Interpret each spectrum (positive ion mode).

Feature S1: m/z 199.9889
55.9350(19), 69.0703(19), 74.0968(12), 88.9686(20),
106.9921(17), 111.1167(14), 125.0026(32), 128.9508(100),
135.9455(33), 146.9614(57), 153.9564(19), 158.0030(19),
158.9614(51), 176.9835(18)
Reads as inorganic or metal-containing ion. It comes off at 2.8 min.

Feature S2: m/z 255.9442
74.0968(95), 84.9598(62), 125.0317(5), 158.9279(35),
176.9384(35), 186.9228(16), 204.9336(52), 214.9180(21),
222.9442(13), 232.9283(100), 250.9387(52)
Reads as inorganic or metal-containing ion. It comes off at 2.9 min.

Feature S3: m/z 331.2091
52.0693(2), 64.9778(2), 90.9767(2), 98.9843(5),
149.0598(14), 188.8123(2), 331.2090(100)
Tentative composition C15H32NaO6+. This ion alone may not settle the call. It comes off at 2.9 min.

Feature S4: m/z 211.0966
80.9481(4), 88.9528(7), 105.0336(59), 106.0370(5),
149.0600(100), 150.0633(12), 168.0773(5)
[M+H]+ of C11H14O4; best candidate, uncertain: 2-(2-Hydroxyethoxy)ethyl benzoate, O=C(OCCOCCO)c1ccccc1. This scan alone may not settle the call. It comes off at 2.9 min.
Structure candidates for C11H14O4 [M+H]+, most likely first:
- 0.69 2-(2-Hydroxyethoxy)ethyl benzoate, O=C(OCCOCCO)c1ccccc1
- 0.31 not listed
Annotated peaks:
- 105.0336 C7H5O+
- 149.0600 C9H9O2+ (loss of C2H6O2)

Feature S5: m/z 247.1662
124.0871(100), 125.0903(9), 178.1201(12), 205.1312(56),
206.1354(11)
The ion at 124.0871 would be the monomer if this is a proton-bound dimer. It comes off at 2.9 min.

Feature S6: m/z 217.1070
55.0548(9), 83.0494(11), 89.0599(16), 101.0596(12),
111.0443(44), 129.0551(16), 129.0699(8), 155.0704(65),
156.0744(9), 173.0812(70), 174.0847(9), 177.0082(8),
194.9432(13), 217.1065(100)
Tentatively Lactone G (AA-DEG), O=C1CCCCC(=O)OCCOCCO1 or a related isomer (C10H16O5, [M+H]+). It comes off at 2.9 min.
Structure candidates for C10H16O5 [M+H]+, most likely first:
- 0.49 Lactone G (AA-DEG), O=C1CCCCC(=O)OCCOCCO1
- 0.51 not listed
Annotated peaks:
- 55.0548 C4H7+
- 83.0494 C5H7O+
- 89.0599 C4H9O2+
- 101.0596 C5H9O2+
- 111.0443 C6H7O2+
- 129.0551 C6H9O3+ (loss of C4H8O2)
- 155.0704 C8H11O3+ (loss of C2H6O2)
- 173.0812 C8H13O4+ (loss of C2H4O)
- 217.1065 C10H17O5+ (precursor)

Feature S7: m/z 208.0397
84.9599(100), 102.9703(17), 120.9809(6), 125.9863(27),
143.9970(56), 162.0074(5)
Likely calcium adduct ion: CaC7H10N3O2+. It comes off at 3.0 min.

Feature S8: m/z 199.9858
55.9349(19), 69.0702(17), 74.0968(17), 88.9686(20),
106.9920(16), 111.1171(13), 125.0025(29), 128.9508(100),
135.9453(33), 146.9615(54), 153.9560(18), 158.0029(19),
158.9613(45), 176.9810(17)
Reads as inorganic or metal-containing ion. It comes off at 3.0 min.

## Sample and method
MS platform: Q Exactive
Run type: blank
Project: ONR RatStudy
